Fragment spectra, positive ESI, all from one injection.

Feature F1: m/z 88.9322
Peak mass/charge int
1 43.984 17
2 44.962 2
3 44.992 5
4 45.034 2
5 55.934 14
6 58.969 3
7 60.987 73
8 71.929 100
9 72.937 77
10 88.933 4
Likely inorganic or metal-containing ion.

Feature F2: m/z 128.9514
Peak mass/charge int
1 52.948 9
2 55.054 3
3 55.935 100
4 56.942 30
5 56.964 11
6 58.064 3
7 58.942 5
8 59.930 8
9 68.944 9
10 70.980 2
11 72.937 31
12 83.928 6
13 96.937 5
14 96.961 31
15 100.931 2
Likely inorganic or metal-containing ion.

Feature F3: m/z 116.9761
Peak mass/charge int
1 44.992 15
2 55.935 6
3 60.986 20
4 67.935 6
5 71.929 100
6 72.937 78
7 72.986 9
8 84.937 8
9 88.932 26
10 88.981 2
Likely inorganic or metal-containing ion.

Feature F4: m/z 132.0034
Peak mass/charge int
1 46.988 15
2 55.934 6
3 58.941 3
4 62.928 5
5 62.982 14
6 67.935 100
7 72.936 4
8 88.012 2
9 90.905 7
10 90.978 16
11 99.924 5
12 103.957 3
Likely inorganic or metal-containing ion.

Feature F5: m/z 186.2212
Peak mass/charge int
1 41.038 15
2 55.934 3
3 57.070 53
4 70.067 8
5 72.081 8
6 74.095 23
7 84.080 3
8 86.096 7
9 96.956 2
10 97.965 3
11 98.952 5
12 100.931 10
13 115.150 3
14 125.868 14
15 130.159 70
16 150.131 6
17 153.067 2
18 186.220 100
Ion formula probably C12H28N+. This spectrum alone may not be enough to confirm it.
Annotated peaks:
  m/z 41.038 C3H5+ (loss of C9H23N)
  m/z 57.070 C4H9+ (loss of C8H19N)
  m/z 72.081 C4H10N+ (loss of C8H18)
  m/z 74.095 C4H12N+ (loss of C8H16)
  m/z 86.096 C5H12N+ (loss of C7H16)
  m/z 130.159 C8H20N+ (loss of C4H8)
  m/z 186.220 C12H28N+ (precursor)

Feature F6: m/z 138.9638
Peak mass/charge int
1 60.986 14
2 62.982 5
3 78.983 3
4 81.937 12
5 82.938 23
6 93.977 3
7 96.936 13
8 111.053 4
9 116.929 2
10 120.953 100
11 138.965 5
Likely inorganic or metal-containing ion.

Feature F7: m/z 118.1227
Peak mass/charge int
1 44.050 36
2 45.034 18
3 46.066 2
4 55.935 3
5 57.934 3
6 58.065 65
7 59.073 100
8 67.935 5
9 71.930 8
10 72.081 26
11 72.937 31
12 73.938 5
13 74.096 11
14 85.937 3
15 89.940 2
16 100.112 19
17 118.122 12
Likely N,N-Diethylethanolamine, CCN(CC)CCO (C6H15NO, [M+H]+).
Possible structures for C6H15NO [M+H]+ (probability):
  83% N,N-Diethylethanolamine, CCN(CC)CCO
  17% none of these
Annotated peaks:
  m/z 44.050 C2H6N+ (loss of C4H10O)
  m/z 45.034 C2H5O+ (loss of C4H11N)
  m/z 58.065 C3H8N+ (loss of C3H8O)
  m/z 72.081 C4H10N+ (loss of C2H6O)
  m/z 74.096 C4H12N+ (loss of C2H4O)
  m/z 100.112 C6H14N+ (loss of H2O)
  m/z 118.122 C6H16NO+ (precursor)

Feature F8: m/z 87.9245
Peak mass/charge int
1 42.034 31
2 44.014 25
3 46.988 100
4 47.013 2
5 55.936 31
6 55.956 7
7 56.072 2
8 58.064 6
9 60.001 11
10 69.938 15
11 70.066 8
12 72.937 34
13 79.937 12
Likely inorganic or metal-containing ion.

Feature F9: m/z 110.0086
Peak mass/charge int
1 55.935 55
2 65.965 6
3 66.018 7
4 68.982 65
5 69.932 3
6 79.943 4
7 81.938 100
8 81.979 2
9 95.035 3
Likely inorganic or metal-containing ion.

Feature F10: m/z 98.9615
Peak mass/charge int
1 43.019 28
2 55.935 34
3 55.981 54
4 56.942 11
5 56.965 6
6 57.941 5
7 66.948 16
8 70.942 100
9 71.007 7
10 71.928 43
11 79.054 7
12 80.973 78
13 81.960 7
Likely inorganic or metal-containing ion.

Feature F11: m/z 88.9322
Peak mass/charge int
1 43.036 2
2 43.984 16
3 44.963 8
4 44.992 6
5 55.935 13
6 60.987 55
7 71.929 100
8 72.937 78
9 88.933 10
Likely inorganic or metal-containing ion.

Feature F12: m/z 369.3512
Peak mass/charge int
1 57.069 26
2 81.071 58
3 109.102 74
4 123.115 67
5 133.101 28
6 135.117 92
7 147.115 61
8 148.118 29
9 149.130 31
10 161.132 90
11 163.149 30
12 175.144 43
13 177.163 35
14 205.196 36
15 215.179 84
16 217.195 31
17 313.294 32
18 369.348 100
Low-mass fragments fit 161.132 C12H17+, 135.117 C10H15+, 133.101 C10H13+. Candidate ion formulas, none certain: C27H45+ 0.36.

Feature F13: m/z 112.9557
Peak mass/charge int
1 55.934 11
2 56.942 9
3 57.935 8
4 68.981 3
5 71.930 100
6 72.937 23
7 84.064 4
Likely inorganic or metal-containing ion.

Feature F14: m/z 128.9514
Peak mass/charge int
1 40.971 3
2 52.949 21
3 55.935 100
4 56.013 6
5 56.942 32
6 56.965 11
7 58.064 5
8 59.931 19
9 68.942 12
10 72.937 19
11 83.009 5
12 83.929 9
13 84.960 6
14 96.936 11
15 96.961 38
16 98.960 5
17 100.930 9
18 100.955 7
Likely inorganic or metal-containing ion.

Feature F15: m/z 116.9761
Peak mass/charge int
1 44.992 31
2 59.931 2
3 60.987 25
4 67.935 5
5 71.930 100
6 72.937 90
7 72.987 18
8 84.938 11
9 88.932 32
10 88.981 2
Likely inorganic or metal-containing ion.

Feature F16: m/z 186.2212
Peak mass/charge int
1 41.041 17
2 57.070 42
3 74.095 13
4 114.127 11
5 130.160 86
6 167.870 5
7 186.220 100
Ion formula probably C12H28N+. This spectrum alone may not be enough to confirm it.

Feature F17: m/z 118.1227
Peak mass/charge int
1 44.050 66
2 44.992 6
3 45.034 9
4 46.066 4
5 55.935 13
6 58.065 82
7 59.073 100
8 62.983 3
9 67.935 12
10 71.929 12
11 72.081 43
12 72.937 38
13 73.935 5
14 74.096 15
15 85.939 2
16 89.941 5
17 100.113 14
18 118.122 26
Likely N,N-Diethylethanolamine, CCN(CC)CCO (C6H15NO, [M+H]+).
Possible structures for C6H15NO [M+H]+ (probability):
  83% N,N-Diethylethanolamine, CCN(CC)CCO
  17% none of these
Annotated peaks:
  m/z 44.050 C2H6N+ (loss of C4H10O)
  m/z 45.034 C2H5O+ (loss of C4H11N)
  m/z 46.066 C2H8N+ (loss of C4H8O)
  m/z 58.065 C3H8N+ (loss of C3H8O)
  m/z 72.081 C4H10N+ (loss of C2H6O)
  m/z 74.096 C4H12N+ (loss of C2H4O)
  m/z 100.113 C6H14N+ (loss of H2O)
  m/z 118.122 C6H16NO+ (precursor)

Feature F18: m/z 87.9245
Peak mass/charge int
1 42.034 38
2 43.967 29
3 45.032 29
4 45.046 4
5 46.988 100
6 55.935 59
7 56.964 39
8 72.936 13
Likely inorganic or metal-containing ion.

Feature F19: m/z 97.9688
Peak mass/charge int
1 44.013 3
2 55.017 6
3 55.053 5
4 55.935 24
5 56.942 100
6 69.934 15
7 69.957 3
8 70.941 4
Likely inorganic or metal-containing ion.

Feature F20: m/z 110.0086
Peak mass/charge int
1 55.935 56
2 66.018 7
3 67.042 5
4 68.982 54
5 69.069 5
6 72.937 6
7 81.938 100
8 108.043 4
Likely inorganic or metal-containing ion.

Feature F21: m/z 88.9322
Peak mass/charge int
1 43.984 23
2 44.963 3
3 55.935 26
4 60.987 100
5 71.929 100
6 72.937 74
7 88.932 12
Likely inorganic or metal-containing ion.

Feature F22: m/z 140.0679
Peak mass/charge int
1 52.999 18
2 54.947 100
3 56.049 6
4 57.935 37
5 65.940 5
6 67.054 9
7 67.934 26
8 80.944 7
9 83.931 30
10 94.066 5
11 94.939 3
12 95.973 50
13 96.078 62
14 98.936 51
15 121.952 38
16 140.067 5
Losses from the precursor: CO2 to 96.078.

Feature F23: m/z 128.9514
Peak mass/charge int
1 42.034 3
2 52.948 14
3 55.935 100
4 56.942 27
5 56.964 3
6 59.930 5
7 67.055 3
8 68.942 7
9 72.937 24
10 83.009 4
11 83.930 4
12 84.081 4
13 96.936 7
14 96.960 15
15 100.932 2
Likely inorganic or metal-containing ion.

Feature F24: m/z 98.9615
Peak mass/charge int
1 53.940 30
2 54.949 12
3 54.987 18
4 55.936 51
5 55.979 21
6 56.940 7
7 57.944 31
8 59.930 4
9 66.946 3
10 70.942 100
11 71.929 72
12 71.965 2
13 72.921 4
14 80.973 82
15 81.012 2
Likely inorganic or metal-containing ion.

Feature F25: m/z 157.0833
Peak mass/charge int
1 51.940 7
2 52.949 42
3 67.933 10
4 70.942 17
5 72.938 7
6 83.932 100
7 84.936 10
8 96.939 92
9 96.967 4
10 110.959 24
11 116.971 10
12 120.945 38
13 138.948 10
Likely inorganic or metal-containing ion.

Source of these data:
Sample origin: Homo sapiens
Acquired on: 6545 Q-TOF LC/MS
Study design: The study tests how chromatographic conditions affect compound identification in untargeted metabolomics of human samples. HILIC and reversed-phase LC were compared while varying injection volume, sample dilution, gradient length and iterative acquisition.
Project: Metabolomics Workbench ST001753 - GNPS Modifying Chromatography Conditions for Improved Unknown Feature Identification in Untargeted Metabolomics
